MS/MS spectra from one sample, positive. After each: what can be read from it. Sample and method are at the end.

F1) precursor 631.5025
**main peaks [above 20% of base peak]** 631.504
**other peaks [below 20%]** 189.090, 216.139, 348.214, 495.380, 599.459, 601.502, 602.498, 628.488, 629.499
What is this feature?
Best ion formula, uncertain: C38H72KO4+. Another ion of the same compound would help confirm this. Retention 579 s.

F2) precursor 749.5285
**main peaks [above 20% of base peak]** 304.163, 749.526 [C40H78O10P+ precursor]
**other peaks [below 20%]** 147.042 [C9H7O2+], 305.161, 617.434, 746.545, 746.578, 747.444, 747.526, 747.638
Best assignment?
Best ion formula, uncertain: C40H78O10P+. Another ion of the same compound would help confirm this. Retention 556 s.

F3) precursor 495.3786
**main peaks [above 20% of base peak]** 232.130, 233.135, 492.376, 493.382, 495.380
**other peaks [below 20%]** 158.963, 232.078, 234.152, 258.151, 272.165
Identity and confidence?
Best ion formula, uncertain: C31H52NaO3+. Another ion of the same compound would help confirm this. Much of the strong signal is not assigned to this ion. Retention 575 s.

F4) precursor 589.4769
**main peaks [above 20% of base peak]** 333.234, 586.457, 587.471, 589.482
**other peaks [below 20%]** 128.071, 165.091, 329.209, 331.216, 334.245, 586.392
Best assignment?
The ion is C35H66NaO5+. This scan alone may not settle the call. Retention 568 s.

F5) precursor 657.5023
**main peaks [above 20% of base peak]** 165.091 [C10H13O2+], 181.132, 227.138 [C14H20NaO+], 333.240, 657.505 [C39H70NaO6+ precursor]
**other peaks [below 20%]** 153.140, 166.095, 182.135, 228.141, 655.490
What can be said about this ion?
Best ion formula, uncertain: C39H70NaO6+. This scan alone may not settle the call. Retention 559 s.

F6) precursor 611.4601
**main peaks [above 20% of base peak]** 331.221 [C19H32NaO3+], 611.460 [C37H64NaO5+ precursor]
**other peaks [below 20%]** 204.100, 209.112, 329.208, 332.223, 333.227, 337.166, 608.414, 609.425
Which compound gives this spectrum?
Best ion formula, uncertain: C37H64NaO5+. Retention 564 s.

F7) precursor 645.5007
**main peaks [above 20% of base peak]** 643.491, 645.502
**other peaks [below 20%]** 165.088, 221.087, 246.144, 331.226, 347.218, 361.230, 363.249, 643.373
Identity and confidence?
Best ion formula, uncertain: C38H70NaO6+. This scan alone may not settle the call. Retention 563 s.

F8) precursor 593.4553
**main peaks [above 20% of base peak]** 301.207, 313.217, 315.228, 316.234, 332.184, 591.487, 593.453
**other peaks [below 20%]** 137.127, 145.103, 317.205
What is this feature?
Best ion formula, uncertain: C39H61O4+. Another ion of the same compound would help confirm this. Retention 574 s.

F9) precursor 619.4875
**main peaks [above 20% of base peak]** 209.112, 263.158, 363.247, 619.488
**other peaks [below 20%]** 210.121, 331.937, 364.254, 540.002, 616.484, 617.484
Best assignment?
Best ion formula, uncertain: C38H67O6+. This scan alone may not settle the call. Retention 566 s.

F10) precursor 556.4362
**main peaks [above 20% of base peak]** 128.069 [C6H10NO2+], 165.090 [C10H13O2+]
**other peaks [below 20%]** 114.053 [C5H8NO2+], 129.070, 166.094, 205.121 [C13H17O2+]
Best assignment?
Best ion formula, uncertain: C35H58NO4+. Likely class: Prenol lipids. Retention 579 s.

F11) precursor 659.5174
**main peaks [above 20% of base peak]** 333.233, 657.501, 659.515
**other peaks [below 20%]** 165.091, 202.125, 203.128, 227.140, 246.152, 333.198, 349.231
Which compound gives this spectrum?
Best ion formula, uncertain: C39H72NaO6+. This scan alone may not settle the call. Retention 570 s.

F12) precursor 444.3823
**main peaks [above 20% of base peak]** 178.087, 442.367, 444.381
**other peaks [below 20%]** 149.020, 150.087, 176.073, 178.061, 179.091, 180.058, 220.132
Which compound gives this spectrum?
Best ion formula, uncertain: C29H50NO2+. This scan alone may not settle the call. Retention 584 s.

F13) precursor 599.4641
**main peaks [above 20% of base peak]** 200.952, 317.208 [C20H29O3+], 318.210, 599.459 [C38H63O5+ precursor]
**other peaks [below 20%]** 158.967, 226.952, 299.196 [C20H27O2+], 319.191 [C19H27O4+], 597.402, 597.452
What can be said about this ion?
Best ion formula, uncertain: C38H63O5+. Retention 549 s.

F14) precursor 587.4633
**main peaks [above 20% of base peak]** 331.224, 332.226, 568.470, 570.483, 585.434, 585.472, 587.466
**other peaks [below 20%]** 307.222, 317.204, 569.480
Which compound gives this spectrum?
The ion is C35H64NaO5+. This scan alone may not settle the call. Retention 557 s.

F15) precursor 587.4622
**main peaks [above 20% of base peak]** 331.221 [C19H32NaO3+], 332.222, 585.445, 587.462 [C35H64NaO5+ precursor]
**other peaks [below 20%]** 128.069, 165.092, 427.348 [C27H48NaO2+ (C8H16O3 lost)], 530.390, 570.489, 571.493
Which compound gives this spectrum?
Likely formula C35H64O5 ([M+Na]+, ion C35H64NaO5+). Retention 578 s.

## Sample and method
Source given for the study: animalia
Acquired on: maXis
Preparation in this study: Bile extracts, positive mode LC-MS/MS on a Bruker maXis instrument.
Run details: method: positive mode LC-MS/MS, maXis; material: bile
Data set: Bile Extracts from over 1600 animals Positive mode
Keywords: Bile Acids, Animals, Bile Salts
Repository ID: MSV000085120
